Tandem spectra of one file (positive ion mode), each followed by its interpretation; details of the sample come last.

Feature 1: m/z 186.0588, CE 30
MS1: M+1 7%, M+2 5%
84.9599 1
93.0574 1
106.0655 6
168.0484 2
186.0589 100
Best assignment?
Tentative composition C8H12NO2S+. The call may need more than this one scan. RT 491 s.
Annotated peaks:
93.0574: C6H7N+•
106.0655: C7H8N+ (CH4O2S lost)
168.0484: C8H10NOS+ (H2O lost)
186.0589: C8H12NO2S+ (precursor)

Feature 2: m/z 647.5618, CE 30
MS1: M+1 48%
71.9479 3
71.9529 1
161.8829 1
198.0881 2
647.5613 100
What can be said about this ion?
Reads as inorganic or metal-containing ion. RT 497 s.

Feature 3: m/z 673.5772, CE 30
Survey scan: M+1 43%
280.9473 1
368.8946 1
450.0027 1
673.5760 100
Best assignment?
Tentative composition C41H78NaO5+. This scan alone may not settle the call. RT 499 s.

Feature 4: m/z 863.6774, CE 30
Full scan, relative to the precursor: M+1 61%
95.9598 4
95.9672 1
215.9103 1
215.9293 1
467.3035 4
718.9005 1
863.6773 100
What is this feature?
Tentative composition C53H92NaO7+. This ion alone may not settle the call. RT 511 s.

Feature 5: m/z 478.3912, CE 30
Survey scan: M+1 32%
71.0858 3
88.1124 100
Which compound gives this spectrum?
Tentative composition C29H52NO4+. RT 532 s.
Annotated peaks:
88.1124: C5H14N+

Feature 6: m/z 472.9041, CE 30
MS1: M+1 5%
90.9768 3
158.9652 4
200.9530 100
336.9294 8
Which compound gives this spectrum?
Reads as inorganic or metal-containing ion. RT 556 s.

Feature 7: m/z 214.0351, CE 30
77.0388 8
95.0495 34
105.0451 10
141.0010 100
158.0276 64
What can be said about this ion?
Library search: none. No confident formula. The spectrum may be mixed. RT 559 s.

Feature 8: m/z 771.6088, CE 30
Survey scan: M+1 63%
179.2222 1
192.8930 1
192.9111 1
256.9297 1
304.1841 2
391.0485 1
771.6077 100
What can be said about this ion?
Tentative composition C53H80NaO2+. This ion alone may not settle the call. RT 568 s.

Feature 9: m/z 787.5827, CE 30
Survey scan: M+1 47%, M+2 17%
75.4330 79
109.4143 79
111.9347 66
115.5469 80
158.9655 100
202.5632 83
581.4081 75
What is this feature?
Tentative composition C53H80KO2+. This ion alone may not settle the call. Much of the strong signal is not assigned to this ion. RT 568 s.

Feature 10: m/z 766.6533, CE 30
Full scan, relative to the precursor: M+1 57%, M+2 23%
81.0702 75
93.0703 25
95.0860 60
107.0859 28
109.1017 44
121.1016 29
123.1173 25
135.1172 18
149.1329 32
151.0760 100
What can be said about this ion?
[M+NH4]+ of C53H80O2; best candidate, uncertain: Plastoquinone, CC(C)=CCCC(C)=CCCC(C)=CCCC(C)=CCCC(C)=CCCC(C)=CCCC(C)=CCCC(C)=CCCC(C)=CCC1=CC(=O)C(C)=C(C)C1=O. Class: Prenol lipids. RT 571 s.
Annotated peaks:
81.0702: C6H9+
93.0703: C7H9+
95.0860: C7H11+
107.0859: C8H11+
109.1017: C8H13+
121.1016: C9H13+
123.1173: C9H15+
135.1172: C10H15+
149.1329: C11H17+
151.0760: C9H11O2+
Structure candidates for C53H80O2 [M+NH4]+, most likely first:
Plastoquinone, CC(C)=CCCC(C)=CCCC(C)=CCCC(C)=CCCC(C)=CCCC(C)=CCCC(C)=CCCC(C)=CCCC(C)=CCC1=CC(=O)C(C)=C(C)C1=O, p=67%
none of these, p=33%

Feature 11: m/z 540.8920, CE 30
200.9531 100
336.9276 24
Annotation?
Reads as inorganic or metal-containing ion. RT 601 s.

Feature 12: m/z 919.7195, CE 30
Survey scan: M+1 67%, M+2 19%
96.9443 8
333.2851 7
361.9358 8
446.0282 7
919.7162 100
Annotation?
The ion is C57H100KO6+. This ion alone may not settle the call. RT 617 s.

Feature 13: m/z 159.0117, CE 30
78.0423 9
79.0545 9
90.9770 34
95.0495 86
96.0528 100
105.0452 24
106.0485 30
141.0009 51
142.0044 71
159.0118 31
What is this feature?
The ion is C6H7O3S+. Much of the strong signal is not assigned to this ion. The spectrum may be mixed. RT 624 s.

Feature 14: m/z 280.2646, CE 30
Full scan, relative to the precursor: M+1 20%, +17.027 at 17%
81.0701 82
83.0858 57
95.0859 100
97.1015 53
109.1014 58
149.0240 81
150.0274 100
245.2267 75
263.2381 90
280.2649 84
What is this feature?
The ion is C18H34NO+. RT 626 s.
Annotated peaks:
81.0701: C6H9+
83.0858: C6H11+
95.0859: C7H11+
97.1015: C7H13+
109.1014: C8H13+
245.2267: C18H29+ (H2O + NH3 lost)
263.2381: C18H31O+ (NH3 lost)
280.2649: C18H34NO+ (precursor)

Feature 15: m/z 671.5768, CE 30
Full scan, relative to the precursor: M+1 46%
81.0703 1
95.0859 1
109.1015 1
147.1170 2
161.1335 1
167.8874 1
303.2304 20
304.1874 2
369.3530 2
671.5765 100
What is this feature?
Tentatively the lipid CE 18:2 (C45H76O2, [M+Na]+). RT 633 s.
Annotated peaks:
147.1170: C11H15+
303.2304: C18H32NaO2+
369.3530: C27H45+
671.5765: C45H76NaO2+ (precursor)

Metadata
MS platform: Thermo Q Exactive Plus Orbitrap
Sample: run type: pooled QC; method: CSH, positive mode; material: Jejunum
Study: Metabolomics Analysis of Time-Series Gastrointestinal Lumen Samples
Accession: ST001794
